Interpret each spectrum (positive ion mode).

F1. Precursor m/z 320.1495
81.0702:1.9, 96.0809:2.1, 120.0576:35.4 C8H8O+•, 123.1170:6.2 C9H15+ loss of C8H7NO5, 178.0861:4.2 C10H12NO2+ loss of C7H10O3, 193.0858:2.0, 202.1223:5.6 C13H16NO+ loss of C4H6O4, 202.1589:3.9 C14H20N+ loss of C3H2O5, 230.1543:54.0 C15H20NO+ loss of C2H2O4, 239.0915:3.6 C12H15O5+ loss of C5H7N, 240.1393:5.2 C16H18NO+ loss of CH4O4, 256.1337:2.2 C16H18NO2+ loss of CH2O2 + H2O, 258.1491:23.3 C16H20NO2+ loss of CH2O3, 267.0865:3.3, 267.1218:2.2, 276.1597:8.9 C16H22NO3+ loss of CO2, 285.0971:5.0, 285.1327:2.4, 302.1469:3.5, 303.1024:2.0, 303.1364:3.0, 320.1504:100.0 C17H22NO5+ precursor
Result: Tentative composition C17H22NO5+. This scan alone may not settle the call. Estimated probability 0.74. Elutes at 3.2 min.

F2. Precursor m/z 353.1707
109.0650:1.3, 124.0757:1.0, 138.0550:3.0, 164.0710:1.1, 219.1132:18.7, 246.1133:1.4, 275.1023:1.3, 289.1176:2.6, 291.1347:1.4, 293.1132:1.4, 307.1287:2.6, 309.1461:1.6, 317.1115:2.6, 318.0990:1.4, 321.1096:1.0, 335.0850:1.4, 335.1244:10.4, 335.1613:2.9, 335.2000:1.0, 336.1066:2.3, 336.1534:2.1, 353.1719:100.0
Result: Reads as calcium adduct ion (CaC14H30N2O4Na+). Estimated probability 0.59. Elutes at 3.3 min.

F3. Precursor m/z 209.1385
89.0599:60.4 C4H9O2+ loss of C5H12O3, 95.0493:7.2 C6H7O+ loss of C3H14O4, 103.0755:100.0 C5H11O2+ loss of C4H10O3, 107.0605:8.2, 121.0651:5.1 C8H9O+ loss of CH12O4, 123.0806:7.8 C8H11O+ loss of CH10O4, 133.0860:18.1 C6H13O3+ loss of C3H8O2, 135.0807:6.4, 147.0808:5.3, 149.0598:4.7, 149.0712:8.2, 149.0966:18.6, 150.0918:6.9, 152.0823:4.6, 163.0752:7.0, 163.0874:5.2, 164.1072:4.9, 167.0820:25.5, 167.1065:5.9, 178.0612:12.7, 191.0802:9.5, 191.1239:5.9
Result: Likely formula C9H20O5 ([M+H]+, ion C9H21O5+). This scan alone may not settle the call. Estimated probability 0.91. Elutes at 3.3 min.

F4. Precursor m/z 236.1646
91.0543:0.8 C7H7+ loss of C7H15NO2, 101.0600:1.5 C5H9O2+ loss of C9H13N, 148.1123:1.2 C10H14N+ loss of C4H8O2, 162.0914:0.9 C10H12NO+ loss of C4H10O, 162.1281:1.1 C11H16N+ loss of C3H6O2, 163.1355:3.5 C11H17N+•, 164.1438:0.8 C11H18N+ loss of C3H4O2, 174.0912:0.7 C11H12NO+ loss of C3H10O, 176.1067:0.8 C11H14NO+ loss of C3H8O, 183.1017:0.8, 190.0865:1.2, 190.1220:2.6 C12H16NO+ loss of C2H6O, 201.0755:0.8, 204.1022:1.2, 208.0976:1.0, 208.1334:1.2 C12H18NO2+ loss of C2H4, 218.0812:2.3, 218.1178:3.8, 218.1363:0.7, 218.1544:2.9 C14H20NO+ loss of H2O, 223.1081:1.4, 236.1648:100.0 C14H22NO2+ precursor
Result: Composition C14H22NO2+; not identified further. Estimated probability 0.99. Elutes at 3.3 min.

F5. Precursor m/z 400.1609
85.0285:19.8 C4H5O2+, 99.0442:20.8 C5H7O2+, 111.0445:26.8 C6H7O2+, 213.0916:15.3 C14H13O2+ loss of C4H13NO7, 245.1178:15.2 C15H17O3+ loss of C3H9NO6, 255.1019:20.1 C16H15O3+ loss of C2H11NO6, 259.0973:15.6 C15H15O4+ loss of C3H11NO5, 273.1125:29.8 C16H17O4+ loss of C2H9NO5, 283.0962:18.7 C17H15O4+ loss of CH11NO5, 301.1076:37.6 C17H17O5+ loss of CH9NO4, 319.0817:31.7 C16H15O7+ loss of C2H11NO2, 319.1182:63.0 C17H19O6+ loss of CH7NO3, 329.1022:18.6 C18H17O6+ loss of H9NO3, 337.0951:28.7, 337.1279:32.5 C17H21O7+ loss of CH5NO2, 347.0760:18.7, 347.1137:62.8 C18H19O7+ loss of 2 H2O + NH3, 365.0868:49.1, 365.1248:100.0, 382.1136:19.5, 383.0910:36.7, 383.1380:35.2
Result: Likely formula C18H22O9 ([M+NH4]+, ion C18H26NO9+). Estimated probability 0.96. Elutes at 3.4 min.

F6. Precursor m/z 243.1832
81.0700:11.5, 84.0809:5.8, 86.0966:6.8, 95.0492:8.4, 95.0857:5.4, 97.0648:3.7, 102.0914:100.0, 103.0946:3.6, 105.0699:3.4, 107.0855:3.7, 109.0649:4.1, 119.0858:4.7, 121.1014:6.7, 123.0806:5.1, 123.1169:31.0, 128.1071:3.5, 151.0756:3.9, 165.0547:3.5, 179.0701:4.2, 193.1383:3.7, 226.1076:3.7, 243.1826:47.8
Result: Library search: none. Formula: undetermined. Fragments with one fitting formula: 123.1169 C9H15+, 102.0914 C5H12NO+, 95.0857 C7H11+, 86.0966 C5H12N+, 84.0809 C5H10N+, 81.0700 C6H9+. Elutes at 3.4 min.

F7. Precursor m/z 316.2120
81.0702:5.6 C6H9+, 84.0809:4.4 C5H10N+, 87.0442:4.1 C4H7O2+, 102.0915:100.0 C5H12NO+, 114.0917:2.5, 115.0391:4.6 C5H7O3+, 123.1170:20.2 C9H15+ loss of C7H15NO5, 128.1071:3.6, 175.0768:2.0, 189.0932:2.5, 217.0862:2.8, 221.0847:2.1, 235.0967:3.8, 245.0862:2.1, 253.0760:2.1, 253.1131:2.6, 263.0964:5.4, 281.0723:3.0, 281.1081:9.1, 281.1440:2.8, 298.1347:2.5, 299.1201:5.2
Result: Likely formula C16H29NO5 ([M+H]+, ion C16H30NO5+). Estimated probability 0.86. Elutes at 3.4 min.

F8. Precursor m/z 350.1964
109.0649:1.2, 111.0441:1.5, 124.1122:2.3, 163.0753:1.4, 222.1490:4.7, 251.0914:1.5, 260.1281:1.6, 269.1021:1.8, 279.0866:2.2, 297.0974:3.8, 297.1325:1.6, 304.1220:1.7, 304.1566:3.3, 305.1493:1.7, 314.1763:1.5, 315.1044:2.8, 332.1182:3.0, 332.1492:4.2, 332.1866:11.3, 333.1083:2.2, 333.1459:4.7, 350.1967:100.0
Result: Tentative composition C19H28NO5+. Elutes at 3.4 min.

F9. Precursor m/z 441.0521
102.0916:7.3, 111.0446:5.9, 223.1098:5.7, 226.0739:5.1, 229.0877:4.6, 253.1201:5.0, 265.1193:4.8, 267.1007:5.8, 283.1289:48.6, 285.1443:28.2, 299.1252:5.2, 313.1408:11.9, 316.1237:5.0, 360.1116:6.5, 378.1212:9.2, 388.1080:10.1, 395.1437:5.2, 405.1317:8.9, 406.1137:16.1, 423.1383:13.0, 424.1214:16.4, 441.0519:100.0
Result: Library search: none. Formula: undetermined. Fragments with one fitting formula: 111.0446 C6H7O2+, 102.0916 C5H12NO+. Elutes at 3.4 min.

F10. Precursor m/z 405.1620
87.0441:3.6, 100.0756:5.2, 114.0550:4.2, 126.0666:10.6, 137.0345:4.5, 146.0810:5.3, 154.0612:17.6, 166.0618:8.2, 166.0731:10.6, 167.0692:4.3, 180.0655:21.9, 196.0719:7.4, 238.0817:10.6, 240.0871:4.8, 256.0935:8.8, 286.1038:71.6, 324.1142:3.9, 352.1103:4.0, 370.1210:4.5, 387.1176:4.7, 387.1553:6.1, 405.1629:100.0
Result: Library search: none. Tentative formulas, best first: C15H25N4O9+ 0.47. Fragments with one fitting formula: 154.0612 C6H8N3O2+, 146.0810 C6H12NO3+, 126.0666 C5H8N3O+, 114.0550 C5H8NO2+, 100.0756 C5H10NO+. Elutes at 3.5 min.

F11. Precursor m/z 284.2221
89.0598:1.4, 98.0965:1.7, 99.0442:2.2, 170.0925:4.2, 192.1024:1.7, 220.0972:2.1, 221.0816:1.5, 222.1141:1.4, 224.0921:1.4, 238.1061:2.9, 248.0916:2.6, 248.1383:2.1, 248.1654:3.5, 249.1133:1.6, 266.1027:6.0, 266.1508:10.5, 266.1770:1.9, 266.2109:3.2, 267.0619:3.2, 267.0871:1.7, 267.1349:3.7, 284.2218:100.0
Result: Tentative composition C16H30NO3+. This spectrum alone may not be enough to confirm it. Elutes at 3.5 min.

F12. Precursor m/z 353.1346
125.0597:7.1 C7H9O2+, 140.0706:6.3 C7H10NO2+, 164.0708:7.7 C9H10NO2+ loss of C7H11NO5, 164.1308:7.1 C10H16N2+•, 271.0988:6.3, 279.1338:6.9 C14H19N2O4+ loss of C2H2O3, 289.1163:11.3 C12H19NO7+•, 290.1031:10.4 C15H16NO5+ loss of CH5NO2, 291.1312:7.2, 293.1130:9.4 C14H17N2O5+ loss of C2H4O2, 307.1294:20.2 C15H19N2O5+ loss of CH2O2, 308.1143:7.2, 317.1118:14.5, 317.1480:6.5, 318.0981:13.9 C16H16NO6+ loss of H2O + NH3, 321.1080:14.0 C15H17N2O6+ loss of CH4O, 321.1468:8.0, 335.1237:61.6 C16H19N2O6+ loss of H2O, 335.1603:23.9, 336.1051:21.4, 336.1524:17.3, 353.1335:100.0 C16H21N2O7+ precursor
Result: Tentative composition C16H21N2O7+. Estimated probability 0.60. Elutes at 3.5 min.

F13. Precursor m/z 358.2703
96.0808:5.7 C6H10N+, 114.0915:35.5 C6H12NO+, 132.1020:5.2 C6H14NO2+, 209.1655:5.7 C12H21N2O+ loss of C6H15NO3, 227.1757:11.4 C12H23N2O2+ loss of C6H13NO2, 228.1597:34.0 C12H22NO3+ loss of C6H14N2O, 231.1013:2.3, 245.1862:22.8 C12H25N2O3+ loss of C6H11NO, 259.0964:2.9, 277.1075:4.3, 287.0909:2.3, 295.0815:1.9, 295.1182:2.9, 305.1024:5.5, 305.1382:1.9, 322.2491:3.2 C18H32N3O2+ loss of 2 H2O, 323.1130:8.9, 323.1497:1.8, 340.2598:7.4 C18H34N3O3+ loss of H2O, 341.1247:5.9, 341.2438:14.3 C18H33N2O4+ loss of NH3, 358.2699:100.0 C18H36N3O4+ precursor
Result: Tentatively 6-[6-(6-aminohexanoylamino)hexanoylamino]hexanoic acid, NCCCCCC(=O)NCCCCCC(=O)NCCCCCC(=O)O (C18H35N3O4, [M+H]+). Estimated probability 0.53. Elutes at 3.5 min.
Possible structures for C18H35N3O4 [M+H]+ (probability): 6-[6-(6-aminohexanoylamino)hexanoylamino]hexanoic acid, NCCCCCC(=O)NCCCCCC(=O)NCCCCCC(=O)O 0.53; other 0.47

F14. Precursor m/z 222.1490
80.0496:1.0 C5H6N+ loss of C8H14O2, 91.0545:0.9 C7H7+ loss of C6H13NO2, 99.0444:1.8 C5H7O2+ loss of C8H13N, 106.0654:1.9 C7H8N+ loss of C6H12O2, 108.0446:1.0 C6H6NO+ loss of C7H14O, 108.0809:5.7 C7H10N+ loss of C6H10O2, 122.0963:2.7 C8H12N+ loss of C5H8O2, 123.1169:1.0 C9H15+ loss of C4H5NO2, 150.0915:11.3 C9H12NO+ loss of C4H8O, 161.0834:1.5 C10H11NO+•, 162.0916:1.3 C10H12NO+ loss of C3H8O, 176.1068:6.5 C11H14NO+ loss of C2H6O, 176.1426:1.6 C12H18N+ loss of CH2O2, 179.1069:2.2 C11H15O2+ loss of C2H5N, 180.0654:2.3, 190.0863:2.8, 194.1540:2.4 C12H20NO+ loss of CO, 204.0663:1.7, 204.1020:13.1, 204.1385:6.7 C13H18NO+ loss of H2O, 205.1228:1.0 C13H17O2+ loss of NH3, 222.1491:100.0 C13H20NO2+ precursor
Result: Composition C13H20NO2+; not identified further. Estimated probability 1.00. Elutes at 3.6 min.

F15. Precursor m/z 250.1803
91.0544:45.9 C7H7+ loss of C8H17NO2, 158.1179:21.2 C8H16NO2+ loss of C7H8, 169.0863:3.7, 190.0864:1.2, 204.0659:1.1, 204.1027:2.2, 215.0914:1.3, 232.0103:1.2, 232.0968:4.6, 232.1330:3.4, 250.1806:100.0 C15H24NO2+ precursor
Result: Likely formula C15H24NO2 ([M]+, ion C15H24NO2+). Estimated probability 0.88. Elutes at 3.6 min.
Possible structures (probability): C[N+](C)(CCCCCC(=O)O)Cc1ccccc1 as [M]+ (in silico) 0.21; 8-(benzylamino)octanoic acid, O=C(O)CCCCCCCNCc1ccccc1 as [M+H]+ 0.03; other 0.76

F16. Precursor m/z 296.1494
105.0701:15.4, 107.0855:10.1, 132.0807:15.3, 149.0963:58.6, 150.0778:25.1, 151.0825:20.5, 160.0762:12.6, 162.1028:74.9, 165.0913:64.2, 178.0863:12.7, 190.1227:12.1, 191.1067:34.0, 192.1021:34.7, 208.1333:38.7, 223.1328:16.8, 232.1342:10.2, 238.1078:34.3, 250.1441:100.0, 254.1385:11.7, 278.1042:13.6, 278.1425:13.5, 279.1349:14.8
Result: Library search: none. Formula: undetermined. Losses from the precursor: C2H2O to 254.1385, CH2O2 to 250.1441, CH2O2 + H2O to 232.1342. Fragments with one fitting formula: 165.0913 C10H13O2+, 162.1028 C9H12N3+, 150.0778 C6H8N5+, 149.0963 C10H13O+, 132.0807 C9H10N+, 107.0855 C8H11+, 105.0701 C8H9+. Elutes at 3.6 min.

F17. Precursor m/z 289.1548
86.0965:2.3, 176.0922:4.1, 214.1100:2.7, 229.1342:9.9 C14H17N2O+ loss of C2H4O2, 242.1055:2.2, 245.1292:4.4 C14H17N2O2+ loss of C2H4O, 257.1287:100.0 C15H17N2O2+ loss of CH4O, 271.1079:22.7, 289.1549:38.0 C16H21N2O3+ precursor
Result: Tentatively COC(=O)c1ccc(C)cc1C1=NC(C)(C(C)C)C(=O)N1 (C16H20N2O3, [M+H]+). Estimated probability 0.62. Elutes at 3.7 min.
Possible structures for C16H20N2O3 [M+H]+ (probability): COC(=O)c1ccc(C)cc1C1=NC(C)(C(C)C)C(=O)N1 0.62; Imazamethabenz methyl (meta), COC(=O)c1cc(C)ccc1C1=NC(C)(C(C)C)C(=O)N1 0.16; Rollipyrrole, C=CC1=C(C)C(=O)NC1(C=C1NC(=O)C(CC)=C1C)OC 0.06; CCC1=C(C)C(=O)NC1=Cc1[nH]c(C)c(C(=O)OC)c1C 0.04; other 0.12

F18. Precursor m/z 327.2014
87.0440:2.7, 89.0598:100.0 C4H9O2+, 133.0860:53.4 C6H13O3+ loss of C8H18O5, 177.1124:9.4 C8H17O4+ loss of C6H14O4, 189.0911:2.0, 264.1245:2.5, 292.1198:3.4, 309.1439:4.6, 310.1305:7.4, 327.2036:13.0 C14H31O8+ precursor
Result: Tentatively heptaethylene glycol, OCCOCCOCCOCCOCCOCCOCCO or a related isomer (C14H30O8, [M+H]+). Estimated probability 0.69. Elutes at 3.7 min.
Possible structures for C14H30O8 [M+H]+ (probability): heptaethylene glycol, OCCOCCOCCOCCOCCOCCOCCO 0.14; other 0.86

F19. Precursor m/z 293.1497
102.0914:6.6 C5H12NO+ loss of C10H9NO3, 123.1169:4.0 C9H15+ loss of C6H6N2O4, 124.0758:3.3 C7H10NO+ loss of C8H11NO3, 138.0918:4.3 C8H12NO+ loss of C7H9NO3, 152.0707:2.6 C8H10NO2+ loss of C7H11NO2, 187.0870:3.0 C11H11N2O+ loss of C4H10O3, 193.1387:8.6, 202.1073:6.3 C9H16NO4+ loss of C6H5N, 230.1175:3.9 C14H16NO2+ loss of CH5NO2, 240.1266:3.3 C15H16N2O+•, 247.1109:4.8, 247.1460:4.6, 248.1272:4.3, 249.1610:2.6, 255.1495:2.8, 258.1110:2.9, 261.1237:25.0 C14H17N2O3+ loss of CH4O, 275.1028:14.7, 275.1391:22.3 C15H19N2O3+ loss of H2O, 276.0879:2.6, 276.1227:6.4 C15H18NO4+ loss of NH3, 293.1507:100.0 C15H21N2O4+ precursor
Result: Likely formula C15H20N2O4 ([M+H]+, ion C15H21N2O4+). Estimated probability 0.72. Elutes at 3.8 min.

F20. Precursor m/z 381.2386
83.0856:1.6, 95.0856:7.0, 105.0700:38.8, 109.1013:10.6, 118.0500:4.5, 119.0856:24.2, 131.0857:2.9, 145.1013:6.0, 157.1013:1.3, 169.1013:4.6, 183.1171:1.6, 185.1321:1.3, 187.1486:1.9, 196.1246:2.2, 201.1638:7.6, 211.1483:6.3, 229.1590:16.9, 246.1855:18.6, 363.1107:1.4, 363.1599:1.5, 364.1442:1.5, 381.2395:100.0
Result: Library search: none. Tentative formulas, best first: C20H33N2O5+ 0.55. Assuming C20H33N2O5+: fragments: 246.1855 C16H24NO+, 229.1590 C16H21O+, 201.1638 C15H21+, 187.1486 C14H19+, 183.1171 C14H15+, 169.1013 C13H13+, 145.1013 C11H13+, 131.0857 C10H11+, 119.0856 C9H11+, 118.0500 C4H8NO3+, 109.1013 C8H13+, 105.0700 C8H9+, 95.0856 C7H11+, 83.0856 C6H11+. Elutes at 3.8 min.

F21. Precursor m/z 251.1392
84.0445:4.7 C4H6NO+ loss of C9H13NO2, 105.0700:30.0 C8H9+ loss of C5H10N2O3, 107.0856:3.3, 109.1013:3.1, 120.0809:80.3 C8H10N+ loss of C5H9NO3, 121.0650:4.0 C8H9O+ loss of C5H10N2O2, 122.0965:20.7 C8H12N+ loss of C5H7NO3, 129.0910:3.0, 148.0759:14.8 C9H10NO+ loss of C4H9NO2, 163.0756:6.5 C10H11O2+ loss of C3H8N2O, 178.0865:3.5, 180.1020:100.0 C10H14NO2+ loss of C3H5NO, 189.0908:4.0, 191.1189:10.1 C11H15N2O+ loss of C2H4O2, 205.0862:3.3, 205.1355:7.9, 206.1176:9.2 C12H16NO2+ loss of CH3NO, 219.1133:22.7 C12H15N2O2+ loss of CH4O, 233.0923:5.7, 233.1292:31.7 C13H17N2O2+ loss of H2O, 234.1128:25.9 C13H16NO3+ loss of NH3, 251.1397:88.8 C13H19N2O3+ precursor
Result: Tentatively COC(=O)C(Cc1ccccc1)NC(=O)C(C)N or a related isomer (C13H18N2O3, [M+H]+). Likely class: Carboxylic acids and derivatives. Estimated probability 0.59. Elutes at 3.8 min.
Possible structures for C13H18N2O3 [M+H]+ (probability): COC(=O)C(Cc1ccccc1)NC(=O)C(C)N 0.59; other 0.41

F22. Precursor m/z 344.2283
89.0599:100.0 C4H9O2+, 114.0917:6.0, 133.0860:74.5 C6H13O3+, 177.1125:17.2 C8H17O4+ loss of C6H17NO4, 179.0702:7.6 C10H11O3+ loss of C4H23NO5, 189.0912:6.5 C12H13O2+ loss of C2H21NO6, 217.0863:8.9, 219.1015:6.6, 235.0968:8.0, 245.0814:10.5, 245.1177:8.5, 263.0912:17.3, 263.1286:11.1, 273.1133:6.6, 281.1031:16.2, 291.0873:14.0, 291.1234:15.0, 309.0981:31.5, 309.1344:22.2, 327.1086:23.1, 327.1450:13.1, 327.2008:38.2 C14H31O8+ loss of NH3
Result: [M+NH4]+ of C14H30O8; probably heptaethylene glycol, OCCOCCOCCOCCOCCOCCOCCO or a near isomer. Estimated probability 0.89. Elutes at 3.8 min.
Possible structures for C14H30O8 [M+NH4]+ (probability): heptaethylene glycol, OCCOCCOCCOCCOCCOCCOCCO 0.14; other 0.86

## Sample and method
Source given for the study: environmental samples
Sample: method: laboratory 1; material: algae extract 45% in marine DOM; extract: PPL solid-phase extraction
Data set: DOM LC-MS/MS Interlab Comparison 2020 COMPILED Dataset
